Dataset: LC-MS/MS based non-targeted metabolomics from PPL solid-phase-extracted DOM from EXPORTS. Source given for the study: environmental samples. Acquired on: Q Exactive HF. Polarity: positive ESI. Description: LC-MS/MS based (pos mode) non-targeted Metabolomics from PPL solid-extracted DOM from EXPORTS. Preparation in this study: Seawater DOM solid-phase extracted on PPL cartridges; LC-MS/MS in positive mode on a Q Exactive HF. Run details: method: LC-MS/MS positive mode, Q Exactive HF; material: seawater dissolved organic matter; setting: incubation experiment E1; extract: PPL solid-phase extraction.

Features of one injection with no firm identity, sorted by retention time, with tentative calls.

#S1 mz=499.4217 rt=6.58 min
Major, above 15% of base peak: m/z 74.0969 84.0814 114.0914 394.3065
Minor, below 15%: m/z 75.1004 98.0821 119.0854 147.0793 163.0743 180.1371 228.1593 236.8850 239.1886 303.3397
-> By mass alone: 119.0854 C9H11+, 114.0914 C6H12NO+, 84.0814 C5H10N+, 74.0969 C4H12N+. Formula candidates: C27H55N4O4+ 0.58. The first would be C27H54N4O4 as [M+H]+.

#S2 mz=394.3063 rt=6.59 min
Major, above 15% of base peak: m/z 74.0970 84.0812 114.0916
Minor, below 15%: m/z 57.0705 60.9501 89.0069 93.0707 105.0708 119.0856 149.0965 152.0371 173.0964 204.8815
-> Composition C22H40N3O3+; not identified further. A better scan would help confirm this. (p = 0.90)

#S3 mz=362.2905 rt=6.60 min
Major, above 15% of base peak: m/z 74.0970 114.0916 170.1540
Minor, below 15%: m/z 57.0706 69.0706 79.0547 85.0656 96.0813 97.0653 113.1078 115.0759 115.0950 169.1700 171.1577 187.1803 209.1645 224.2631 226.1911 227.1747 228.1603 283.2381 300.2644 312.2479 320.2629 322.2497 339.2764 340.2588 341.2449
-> By mass alone: 170.1540 C10H20NO+, 114.0916 C6H12NO+, 96.0813 C6H10N+, 74.0970 C4H12N+. Formula candidates: C19H40NO5+ 0.58.

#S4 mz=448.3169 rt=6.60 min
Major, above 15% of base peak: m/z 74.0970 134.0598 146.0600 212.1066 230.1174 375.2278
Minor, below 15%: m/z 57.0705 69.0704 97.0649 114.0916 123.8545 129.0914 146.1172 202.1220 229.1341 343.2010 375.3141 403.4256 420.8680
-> By mass alone: 146.0600 C9H8NO+, 129.0914 C7H13O2+, 114.0916 C6H12NO+, 74.0970 C4H12N+, 57.0705 C4H9+.

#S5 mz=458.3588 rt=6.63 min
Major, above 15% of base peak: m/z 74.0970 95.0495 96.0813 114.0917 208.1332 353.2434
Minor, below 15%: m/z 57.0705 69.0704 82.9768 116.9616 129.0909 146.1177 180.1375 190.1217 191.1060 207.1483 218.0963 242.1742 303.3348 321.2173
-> By mass alone: 146.1177 C7H16NO2+, 114.0917 C6H12NO+, 96.0813 C6H10N+, 95.0495 C6H7O+, 74.0970 C4H12N+. Formula candidates: C24H48N3O5+ 0.24.

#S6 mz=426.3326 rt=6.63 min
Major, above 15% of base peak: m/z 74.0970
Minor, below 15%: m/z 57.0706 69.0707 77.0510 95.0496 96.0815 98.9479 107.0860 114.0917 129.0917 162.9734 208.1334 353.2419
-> By mass alone: 114.0917 C6H12NO+, 95.0496 C6H7O+, 74.0970 C4H12N+. Formula candidates: C23H44N3O4+ 0.81. The first would be C23H43N3O4 as [M+H]+.

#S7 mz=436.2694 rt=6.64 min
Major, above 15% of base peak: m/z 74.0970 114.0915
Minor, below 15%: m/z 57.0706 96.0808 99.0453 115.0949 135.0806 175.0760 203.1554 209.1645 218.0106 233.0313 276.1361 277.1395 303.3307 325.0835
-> By mass alone: 114.0915 C6H12NO+, 74.0970 C4H12N+.

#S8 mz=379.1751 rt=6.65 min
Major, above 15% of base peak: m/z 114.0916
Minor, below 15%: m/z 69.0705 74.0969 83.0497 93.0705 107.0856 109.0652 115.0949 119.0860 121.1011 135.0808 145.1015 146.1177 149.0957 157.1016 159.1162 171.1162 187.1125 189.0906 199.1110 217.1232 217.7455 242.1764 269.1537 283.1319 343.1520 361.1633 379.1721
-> Composition C20H27O7+; not identified further. A better scan would help confirm this. Some main peaks are unassigned, so the spectrum may be mixed.

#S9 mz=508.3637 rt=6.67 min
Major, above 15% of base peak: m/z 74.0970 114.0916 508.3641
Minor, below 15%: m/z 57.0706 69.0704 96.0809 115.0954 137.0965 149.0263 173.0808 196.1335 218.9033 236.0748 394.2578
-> By mass alone: 114.0916 C6H12NO+, 74.0970 C4H12N+. Formula candidates: C29H50NO6+ 0.84. The first would be C29H49NO6 as [M+H]+.

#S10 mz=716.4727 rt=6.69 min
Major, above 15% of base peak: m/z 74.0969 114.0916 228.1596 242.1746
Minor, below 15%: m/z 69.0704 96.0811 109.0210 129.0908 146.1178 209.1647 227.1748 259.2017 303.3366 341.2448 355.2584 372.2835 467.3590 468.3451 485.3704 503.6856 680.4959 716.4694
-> By mass alone: 146.1178 C7H16NO2+, 114.0916 C6H12NO+, 96.0811 C6H10N+, 74.0969 C4H12N+, 69.0704 C5H9+.

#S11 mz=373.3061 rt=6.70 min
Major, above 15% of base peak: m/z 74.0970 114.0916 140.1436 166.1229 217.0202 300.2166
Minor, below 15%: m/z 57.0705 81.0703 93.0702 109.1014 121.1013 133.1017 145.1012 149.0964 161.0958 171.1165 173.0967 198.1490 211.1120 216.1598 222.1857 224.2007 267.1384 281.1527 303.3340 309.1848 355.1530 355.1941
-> By mass alone: 166.1229 C10H16NO+, 140.1436 C9H18N+, 121.1013 C9H13+, 114.0916 C6H12NO+, 74.0970 C4H12N+. Formula candidates: C20H41N2O4+ 0.33.

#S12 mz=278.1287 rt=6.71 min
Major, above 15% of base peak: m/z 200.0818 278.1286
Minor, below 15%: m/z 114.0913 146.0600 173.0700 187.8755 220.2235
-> Losses from the precursor: C6H6 to 200.0818. Likely Coelenteramine, Nc1ncc(-c2ccc(O)cc2)nc1Cc1ccccc1 (C17H15N3O, [M+H]+). (p = 0.82).
Chance of each structure for C17H15N3O [M+H]+: Coelenteramine, Nc1ncc(-c2ccc(O)cc2)nc1Cc1ccccc1 (82%) | something else (18%)

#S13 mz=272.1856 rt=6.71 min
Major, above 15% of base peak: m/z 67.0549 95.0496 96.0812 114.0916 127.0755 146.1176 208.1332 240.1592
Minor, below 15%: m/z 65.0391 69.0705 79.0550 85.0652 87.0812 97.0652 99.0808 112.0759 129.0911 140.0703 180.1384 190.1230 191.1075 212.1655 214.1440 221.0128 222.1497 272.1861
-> Losses from the precursor: CH4O to 240.1592. Ion C14H26NO4+, likely [M+H]+ of C14H25NO4; structure open. Likely class: Fatty Acyls. (p = 0.88)

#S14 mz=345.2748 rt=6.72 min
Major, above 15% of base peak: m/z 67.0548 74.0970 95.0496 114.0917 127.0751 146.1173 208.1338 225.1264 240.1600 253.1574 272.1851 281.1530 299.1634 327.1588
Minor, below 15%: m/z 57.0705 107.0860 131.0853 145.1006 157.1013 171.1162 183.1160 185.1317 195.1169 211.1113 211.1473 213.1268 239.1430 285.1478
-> Best ion formula, uncertain: C18H37N2O4+.

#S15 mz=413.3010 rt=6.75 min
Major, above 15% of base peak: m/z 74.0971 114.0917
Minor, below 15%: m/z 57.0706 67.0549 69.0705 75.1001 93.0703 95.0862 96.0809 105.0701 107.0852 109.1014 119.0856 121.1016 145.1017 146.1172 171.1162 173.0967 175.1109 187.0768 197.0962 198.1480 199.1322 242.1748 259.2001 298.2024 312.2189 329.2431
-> Composition C22H41N2O5+; not identified further. A better scan would help confirm this. (p = 0.93)
